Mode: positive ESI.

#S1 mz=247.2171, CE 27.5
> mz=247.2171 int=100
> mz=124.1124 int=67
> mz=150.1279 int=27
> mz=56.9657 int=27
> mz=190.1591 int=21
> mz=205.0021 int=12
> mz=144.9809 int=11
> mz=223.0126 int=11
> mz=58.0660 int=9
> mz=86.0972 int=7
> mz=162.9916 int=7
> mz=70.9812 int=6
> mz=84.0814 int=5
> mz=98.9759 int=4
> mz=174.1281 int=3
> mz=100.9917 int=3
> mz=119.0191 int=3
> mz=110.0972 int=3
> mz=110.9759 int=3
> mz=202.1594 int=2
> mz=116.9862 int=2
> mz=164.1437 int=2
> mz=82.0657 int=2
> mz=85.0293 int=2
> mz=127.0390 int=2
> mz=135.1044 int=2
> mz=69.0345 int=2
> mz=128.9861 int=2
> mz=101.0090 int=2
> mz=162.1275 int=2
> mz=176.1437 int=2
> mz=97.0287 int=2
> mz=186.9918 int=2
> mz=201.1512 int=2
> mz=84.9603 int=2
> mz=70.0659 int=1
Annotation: Ion formula probably C16H27N2+.
Peak assignments: 247.2171 C16H27N2+ (precursor); 190.1591 C13H20N+; 174.1281 C12H16N+; 150.1279 C10H16N+; 124.1124 C8H14N+; 86.0972 C5H12N+; 84.0814 C5H10N+; 58.0660 C3H8N+

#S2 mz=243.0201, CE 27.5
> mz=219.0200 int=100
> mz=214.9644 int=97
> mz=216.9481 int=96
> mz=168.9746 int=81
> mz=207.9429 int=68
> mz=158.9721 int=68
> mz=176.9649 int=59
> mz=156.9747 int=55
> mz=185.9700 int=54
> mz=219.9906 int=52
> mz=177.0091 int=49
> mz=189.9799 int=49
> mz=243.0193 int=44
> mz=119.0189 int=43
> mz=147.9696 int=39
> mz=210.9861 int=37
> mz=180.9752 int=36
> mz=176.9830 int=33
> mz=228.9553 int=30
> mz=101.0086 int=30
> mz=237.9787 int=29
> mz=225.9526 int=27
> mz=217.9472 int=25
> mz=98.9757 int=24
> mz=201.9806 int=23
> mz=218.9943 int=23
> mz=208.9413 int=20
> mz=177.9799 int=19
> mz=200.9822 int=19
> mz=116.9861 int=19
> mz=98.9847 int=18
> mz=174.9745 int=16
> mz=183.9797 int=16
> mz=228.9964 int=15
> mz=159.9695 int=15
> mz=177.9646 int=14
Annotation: Reads as inorganic or metal-containing ion.

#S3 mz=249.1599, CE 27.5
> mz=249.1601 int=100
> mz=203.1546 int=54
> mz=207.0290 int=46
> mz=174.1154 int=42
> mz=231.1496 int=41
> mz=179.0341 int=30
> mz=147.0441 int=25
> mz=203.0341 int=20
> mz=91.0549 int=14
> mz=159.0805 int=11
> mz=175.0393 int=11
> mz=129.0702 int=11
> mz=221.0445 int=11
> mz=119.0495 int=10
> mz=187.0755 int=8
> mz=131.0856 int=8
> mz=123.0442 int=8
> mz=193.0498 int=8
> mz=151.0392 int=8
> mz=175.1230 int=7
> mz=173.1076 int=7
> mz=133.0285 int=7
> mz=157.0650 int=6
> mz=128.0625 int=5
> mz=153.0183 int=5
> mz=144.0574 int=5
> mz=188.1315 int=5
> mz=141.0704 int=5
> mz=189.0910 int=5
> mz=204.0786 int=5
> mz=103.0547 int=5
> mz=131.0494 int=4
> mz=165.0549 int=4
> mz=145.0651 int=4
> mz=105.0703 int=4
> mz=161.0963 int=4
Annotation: Ion formula probably C14H21N2O2+.
Peak assignments: 249.1601 C14H21N2O2+ (precursor); 231.1496 C14H19N2O+; 203.1546 C13H19N2+; 189.0910 C12H13O2+; 175.1230 C11H15N2+; 174.1154 C11H14N2+•; 173.1076 C11H13N2+; 161.0963 C11H13O+; 159.0805 C11H11O+; 157.0650 C11H9O+; 147.0441 C9H7O2+; 145.0651 C10H9O+; 141.0704 C11H9+; 133.0285 C8H5O2+; 131.0856 C10H11+; 131.0494 C9H7O+; 129.0702 C10H9+; 128.0625 C10H8+•; 123.0442 C7H7O2+; 119.0495 C8H7O+; 105.0703 C8H9+; 103.0547 C8H7+; 91.0549 C7H7+

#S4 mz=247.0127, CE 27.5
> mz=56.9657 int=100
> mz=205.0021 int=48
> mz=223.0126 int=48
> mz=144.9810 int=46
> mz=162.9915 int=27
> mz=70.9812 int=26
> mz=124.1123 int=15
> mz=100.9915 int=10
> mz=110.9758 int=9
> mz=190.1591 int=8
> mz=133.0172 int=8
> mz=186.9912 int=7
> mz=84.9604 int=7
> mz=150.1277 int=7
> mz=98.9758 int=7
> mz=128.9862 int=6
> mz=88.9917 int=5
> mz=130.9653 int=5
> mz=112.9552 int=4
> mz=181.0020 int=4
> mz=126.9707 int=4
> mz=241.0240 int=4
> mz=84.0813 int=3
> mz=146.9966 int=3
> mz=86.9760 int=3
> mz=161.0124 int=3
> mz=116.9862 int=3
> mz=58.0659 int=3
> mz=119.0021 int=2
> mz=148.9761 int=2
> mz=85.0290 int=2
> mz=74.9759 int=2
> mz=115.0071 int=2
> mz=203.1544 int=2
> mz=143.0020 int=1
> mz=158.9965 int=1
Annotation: Probably not a sample metabolite as such: calcium adduct ion, CaC7H11O7+.

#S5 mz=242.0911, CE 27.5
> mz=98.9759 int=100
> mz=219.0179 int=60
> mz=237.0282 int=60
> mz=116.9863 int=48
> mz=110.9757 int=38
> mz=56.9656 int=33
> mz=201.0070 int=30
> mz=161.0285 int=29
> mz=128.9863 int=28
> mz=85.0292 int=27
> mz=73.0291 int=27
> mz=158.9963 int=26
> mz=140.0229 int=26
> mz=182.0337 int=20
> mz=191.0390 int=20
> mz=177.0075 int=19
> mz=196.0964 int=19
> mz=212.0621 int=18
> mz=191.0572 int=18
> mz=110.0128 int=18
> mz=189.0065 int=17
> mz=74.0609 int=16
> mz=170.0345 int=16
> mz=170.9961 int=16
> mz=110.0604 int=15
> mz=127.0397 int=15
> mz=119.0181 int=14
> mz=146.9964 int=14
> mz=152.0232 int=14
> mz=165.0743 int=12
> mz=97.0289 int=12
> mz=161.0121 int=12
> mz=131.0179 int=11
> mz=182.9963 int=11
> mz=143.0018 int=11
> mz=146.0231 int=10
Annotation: By mass alone: 110.0604 C6H8NO+, 97.0289 C5H5O2+.

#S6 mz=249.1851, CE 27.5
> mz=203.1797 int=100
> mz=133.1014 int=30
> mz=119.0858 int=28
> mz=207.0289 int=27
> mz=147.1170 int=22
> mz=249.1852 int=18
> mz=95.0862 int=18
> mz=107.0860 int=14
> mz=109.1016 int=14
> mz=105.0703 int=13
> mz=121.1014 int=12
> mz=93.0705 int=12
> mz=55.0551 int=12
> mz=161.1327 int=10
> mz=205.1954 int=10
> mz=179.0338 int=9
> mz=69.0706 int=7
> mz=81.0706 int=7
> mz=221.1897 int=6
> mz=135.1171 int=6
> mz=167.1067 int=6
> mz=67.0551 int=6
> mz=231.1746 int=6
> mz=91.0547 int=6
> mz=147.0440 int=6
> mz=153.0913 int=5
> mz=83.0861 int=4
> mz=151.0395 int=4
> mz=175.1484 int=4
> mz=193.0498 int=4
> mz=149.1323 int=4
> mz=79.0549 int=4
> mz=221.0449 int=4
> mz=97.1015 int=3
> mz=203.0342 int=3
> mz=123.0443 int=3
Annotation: C16H25O2+; most likely C16H24O2 as [M+H]+. No structure assigned.
Peak assignments: 249.1852 C16H25O2+ (precursor); 231.1746 C16H23O+; 221.1897 C15H25O+; 205.1954 C15H25+; 203.1797 C15H23+; 175.1484 C13H19+; 167.1067 C10H15O2+; 161.1327 C12H17+; 153.0913 C9H13O2+; 147.1170 C11H15+; 135.1171 C10H15+; 133.1014 C10H13+; 121.1014 C9H13+; 119.0858 C9H11+; 109.1016 C8H13+; 107.0860 C8H11+; 105.0703 C8H9+; 95.0862 C7H11+; 93.0705 C7H9+; 91.0547 C7H7+; 83.0861 C6H11+; 81.0706 C6H9+; 69.0706 C5H9+; 67.0551 C5H7+; 55.0551 C4H7+

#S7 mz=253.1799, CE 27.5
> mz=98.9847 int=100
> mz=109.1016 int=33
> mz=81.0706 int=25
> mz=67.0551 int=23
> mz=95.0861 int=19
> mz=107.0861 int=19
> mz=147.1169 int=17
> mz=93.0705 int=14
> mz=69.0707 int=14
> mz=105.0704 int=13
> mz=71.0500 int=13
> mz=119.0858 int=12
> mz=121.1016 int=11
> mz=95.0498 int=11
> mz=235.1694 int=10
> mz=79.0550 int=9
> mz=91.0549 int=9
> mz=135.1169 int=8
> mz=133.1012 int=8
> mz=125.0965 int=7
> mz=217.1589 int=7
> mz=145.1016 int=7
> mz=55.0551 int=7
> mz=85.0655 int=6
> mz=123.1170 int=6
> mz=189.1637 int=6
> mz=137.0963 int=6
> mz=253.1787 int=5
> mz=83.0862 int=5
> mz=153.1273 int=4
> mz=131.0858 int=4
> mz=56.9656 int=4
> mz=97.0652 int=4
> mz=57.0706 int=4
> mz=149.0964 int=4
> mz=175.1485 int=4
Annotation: The ion is C15H25O3+.
Peak assignments: 253.1787 C15H25O3+ (precursor); 235.1694 C15H23O2+; 217.1589 C15H21O+; 189.1637 C14H21+; 153.1273 C10H17O+; 147.1169 C11H15+; 137.0963 C9H13O+; 135.1169 C10H15+; 133.1012 C10H13+; 131.0858 C10H11+; 125.0965 C8H13O+; 123.1170 C9H15+; 121.1016 C9H13+; 119.0858 C9H11+; 109.1016 C8H13+; 107.0861 C8H11+; 105.0704 C8H9+; 97.0652 C6H9O+; 95.0861 C7H11+; 95.0498 C6H7O+; 93.0705 C7H9+; 91.0549 C7H7+; 85.0655 C5H9O+; 83.0862 C6H11+; 81.0706 C6H9+; 79.0550 C6H7+; 71.0500 C4H7O+; 69.0707 C5H9+; 67.0551 C5H7+; 55.0551 C4H7+

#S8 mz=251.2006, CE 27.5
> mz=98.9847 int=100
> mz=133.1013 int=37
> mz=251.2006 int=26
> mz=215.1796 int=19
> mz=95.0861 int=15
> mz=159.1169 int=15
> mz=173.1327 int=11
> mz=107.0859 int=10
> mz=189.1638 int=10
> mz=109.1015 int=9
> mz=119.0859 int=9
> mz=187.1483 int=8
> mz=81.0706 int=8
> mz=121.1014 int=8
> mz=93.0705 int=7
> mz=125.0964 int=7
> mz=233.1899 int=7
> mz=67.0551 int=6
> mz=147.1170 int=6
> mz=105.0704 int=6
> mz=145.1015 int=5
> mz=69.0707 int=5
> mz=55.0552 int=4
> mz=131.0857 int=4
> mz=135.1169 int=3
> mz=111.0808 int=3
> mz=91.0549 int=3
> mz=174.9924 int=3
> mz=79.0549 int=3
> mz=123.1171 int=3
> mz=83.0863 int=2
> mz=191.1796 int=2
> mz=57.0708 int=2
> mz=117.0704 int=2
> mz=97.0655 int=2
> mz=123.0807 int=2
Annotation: The ion is C16H27O2+.

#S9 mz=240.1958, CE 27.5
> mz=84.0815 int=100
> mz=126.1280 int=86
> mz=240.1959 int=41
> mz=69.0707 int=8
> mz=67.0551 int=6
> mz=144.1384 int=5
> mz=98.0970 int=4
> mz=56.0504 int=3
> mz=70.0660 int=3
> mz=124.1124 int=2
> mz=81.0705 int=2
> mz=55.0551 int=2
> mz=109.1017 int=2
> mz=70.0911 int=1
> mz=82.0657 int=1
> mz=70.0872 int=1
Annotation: C14H26NO2+; most likely C14H25NO2 as [M+H]+. No structure assigned.
Peak assignments: 240.1959 C14H26NO2+ (precursor); 144.1384 C8H18NO+; 126.1280 C8H16N+; 84.0815 C5H10N+; 69.0707 C5H9+; 67.0551 C5H7+

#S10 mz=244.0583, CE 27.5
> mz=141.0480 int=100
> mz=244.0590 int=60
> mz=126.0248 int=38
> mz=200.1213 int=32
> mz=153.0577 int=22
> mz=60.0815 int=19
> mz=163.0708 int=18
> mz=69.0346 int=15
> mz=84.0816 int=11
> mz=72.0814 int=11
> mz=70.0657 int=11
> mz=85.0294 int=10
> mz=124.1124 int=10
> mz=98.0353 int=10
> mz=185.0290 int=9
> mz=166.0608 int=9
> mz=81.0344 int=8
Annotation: By mass alone: 98.0353 C3H4N3O+, 70.0657 C4H8N+.

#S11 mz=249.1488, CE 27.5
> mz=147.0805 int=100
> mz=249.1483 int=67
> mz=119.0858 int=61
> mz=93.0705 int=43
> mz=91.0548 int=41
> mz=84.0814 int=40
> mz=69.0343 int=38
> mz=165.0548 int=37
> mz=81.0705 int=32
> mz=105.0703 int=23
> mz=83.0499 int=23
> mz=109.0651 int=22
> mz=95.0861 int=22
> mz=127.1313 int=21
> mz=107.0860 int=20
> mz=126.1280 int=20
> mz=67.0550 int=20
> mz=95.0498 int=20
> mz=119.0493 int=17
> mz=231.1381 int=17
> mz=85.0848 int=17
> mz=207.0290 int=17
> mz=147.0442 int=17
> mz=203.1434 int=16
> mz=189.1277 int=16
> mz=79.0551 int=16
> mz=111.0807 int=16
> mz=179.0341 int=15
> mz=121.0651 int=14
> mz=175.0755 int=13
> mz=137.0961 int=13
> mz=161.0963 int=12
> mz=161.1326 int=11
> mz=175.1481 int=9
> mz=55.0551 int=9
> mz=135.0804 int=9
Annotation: Precursor loses H2O to 231.1381, CH2O2 to 203.1434, C2H4O2 to 189.1277. By mass alone: 161.1326 C12H17+, 137.0961 C9H13O+, 135.0804 C9H11O+, 126.1280 C8H16N+, 121.0651 C8H9O+, 119.0858 C9H11+, 111.0807 C7H11O+, 109.0651 C7H9O+, 107.0860 C8H11+, 105.0703 C8H9+, 95.0861 C7H11+, 95.0498 C6H7O+, 93.0705 C7H9+, 91.0548 C7H7+. Possible markers: 91.0548 (benzyl or tropylium).

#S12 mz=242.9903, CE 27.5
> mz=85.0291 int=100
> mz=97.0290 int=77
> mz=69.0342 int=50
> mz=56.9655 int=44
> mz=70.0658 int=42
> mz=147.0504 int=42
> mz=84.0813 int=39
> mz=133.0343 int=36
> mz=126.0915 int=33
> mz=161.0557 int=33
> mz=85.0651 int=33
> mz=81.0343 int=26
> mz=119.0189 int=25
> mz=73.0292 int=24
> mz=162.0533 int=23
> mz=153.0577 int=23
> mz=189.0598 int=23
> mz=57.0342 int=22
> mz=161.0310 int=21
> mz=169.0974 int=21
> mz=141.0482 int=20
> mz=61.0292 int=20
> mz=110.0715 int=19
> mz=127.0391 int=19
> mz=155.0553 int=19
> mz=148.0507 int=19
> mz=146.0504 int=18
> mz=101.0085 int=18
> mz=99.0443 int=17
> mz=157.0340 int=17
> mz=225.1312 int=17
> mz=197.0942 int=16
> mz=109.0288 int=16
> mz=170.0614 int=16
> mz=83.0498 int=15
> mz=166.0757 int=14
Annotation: Unknown.

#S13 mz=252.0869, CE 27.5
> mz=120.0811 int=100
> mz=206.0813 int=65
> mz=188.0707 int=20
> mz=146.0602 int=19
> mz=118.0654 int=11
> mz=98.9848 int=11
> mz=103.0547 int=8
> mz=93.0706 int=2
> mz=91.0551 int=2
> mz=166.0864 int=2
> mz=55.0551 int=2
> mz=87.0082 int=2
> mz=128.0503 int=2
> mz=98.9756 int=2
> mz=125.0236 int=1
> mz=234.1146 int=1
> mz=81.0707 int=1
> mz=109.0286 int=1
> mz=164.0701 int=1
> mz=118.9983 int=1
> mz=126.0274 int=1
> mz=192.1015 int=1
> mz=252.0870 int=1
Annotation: [M+H]+ of C12H13NO5, probably n-carboxyacetyl-d-phenylalanine, O=C(O)CC(=O)NC(Cc1ccccc1)C(=O)O. Likely class: Carboxylic acids and derivatives.
Possible structures for C12H13NO5 [M+H]+ (probability): n-carboxyacetyl-d-phenylalanine, O=C(O)CC(=O)NC(Cc1ccccc1)C(=O)O: 0.74; other: 0.26
Peak assignments: 252.0870 C12H14NO5+ (precursor); 206.0813 C11H12NO3+; 188.0707 C11H10NO2+; 146.0602 C9H8NO+; 120.0811 C8H10N+ phenylalanine immonium; 118.0654 C8H8N+; 103.0547 C8H7+

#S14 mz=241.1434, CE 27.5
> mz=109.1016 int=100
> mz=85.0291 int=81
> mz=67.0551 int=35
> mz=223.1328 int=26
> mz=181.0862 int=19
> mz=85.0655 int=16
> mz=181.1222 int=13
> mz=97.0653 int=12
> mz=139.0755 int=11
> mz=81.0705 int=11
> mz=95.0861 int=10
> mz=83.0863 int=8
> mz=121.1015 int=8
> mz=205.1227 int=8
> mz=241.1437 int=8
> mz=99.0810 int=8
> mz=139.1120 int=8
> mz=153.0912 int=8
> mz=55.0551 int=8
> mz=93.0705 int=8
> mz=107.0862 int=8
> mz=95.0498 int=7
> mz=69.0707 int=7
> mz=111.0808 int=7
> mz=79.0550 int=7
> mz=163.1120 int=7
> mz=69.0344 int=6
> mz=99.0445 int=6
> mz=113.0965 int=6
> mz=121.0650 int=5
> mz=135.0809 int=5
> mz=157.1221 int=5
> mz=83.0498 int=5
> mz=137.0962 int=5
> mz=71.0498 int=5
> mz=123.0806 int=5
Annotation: C13H21O4+; most likely C13H20O4 as [M+H]+. No structure assigned.
Peak assignments: 241.1437 C13H21O4+ (precursor); 223.1328 C13H19O3+; 205.1227 C13H17O2+; 181.1222 C11H17O2+; 181.0862 C10H13O3+; 163.1120 C11H15O+; 157.1221 C9H17O2+; 153.0912 C9H13O2+; 139.1120 C9H15O+; 139.0755 C8H11O2+; 137.0962 C9H13O+; 135.0809 C9H11O+; 123.0806 C8H11O+; 121.1015 C9H13+; 121.0650 C8H9O+; 113.0965 C7H13O+; 111.0808 C7H11O+; 109.1016 C8H13+; 107.0862 C8H11+; 99.0810 C6H11O+; 99.0445 C5H7O2+; 97.0653 C6H9O+; 95.0861 C7H11+; 95.0498 C6H7O+; 93.0705 C7H9+; 85.0655 C5H9O+; 85.0291 C4H5O2+; 83.0863 C6H11+; 83.0498 C5H7O+; 81.0705 C6H9+; 79.0550 C6H7+; 71.0498 C4H7O+; 69.0707 C5H9+; 69.0344 C4H5O+; 67.0551 C5H7+; 55.0551 C4H7+

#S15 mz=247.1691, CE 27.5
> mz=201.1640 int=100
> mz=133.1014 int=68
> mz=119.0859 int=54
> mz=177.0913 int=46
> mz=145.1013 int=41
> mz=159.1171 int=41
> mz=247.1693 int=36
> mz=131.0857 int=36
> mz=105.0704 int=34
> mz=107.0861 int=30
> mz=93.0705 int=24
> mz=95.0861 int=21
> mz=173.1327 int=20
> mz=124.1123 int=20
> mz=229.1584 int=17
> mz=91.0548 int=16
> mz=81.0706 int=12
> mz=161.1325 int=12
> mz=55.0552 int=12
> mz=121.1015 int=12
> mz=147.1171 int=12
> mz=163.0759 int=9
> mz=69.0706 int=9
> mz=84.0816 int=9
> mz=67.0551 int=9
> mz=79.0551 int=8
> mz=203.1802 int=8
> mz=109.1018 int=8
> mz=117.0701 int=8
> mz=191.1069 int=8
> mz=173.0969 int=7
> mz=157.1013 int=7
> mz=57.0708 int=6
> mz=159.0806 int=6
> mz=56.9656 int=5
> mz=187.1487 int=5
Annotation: C16H23O2+; most likely C16H22O2 as [M+H]+. No structure assigned.
Peak assignments: 247.1693 C16H23O2+ (precursor); 229.1584 C16H21O+; 203.1802 C15H23+; 201.1640 C15H21+; 191.1069 C12H15O2+; 187.1487 C14H19+; 177.0913 C11H13O2+; 173.1327 C13H17+; 173.0969 C12H13O+; 163.0759 C10H11O2+; 161.1325 C12H17+; 159.1171 C12H15+; 159.0806 C11H11O+; 157.1013 C12H13+; 147.1171 C11H15+; 145.1013 C11H13+; 133.1014 C10H13+; 131.0857 C10H11+; 121.1015 C9H13+; 119.0859 C9H11+; 117.0701 C9H9+; 109.1018 C8H13+; 107.0861 C8H11+; 105.0704 C8H9+; 95.0861 C7H11+; 93.0705 C7H9+; 91.0548 C7H7+; 81.0706 C6H9+; 79.0551 C6H7+; 69.0706 C5H9+; 67.0551 C5H7+; 57.0708 C4H9+; 55.0552 C4H7+

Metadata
Study organism: Punica granatum
Acquired on: Q Exactive
Title: Reference metabolome of Punica granatum, several tissues, redundant spectra removed
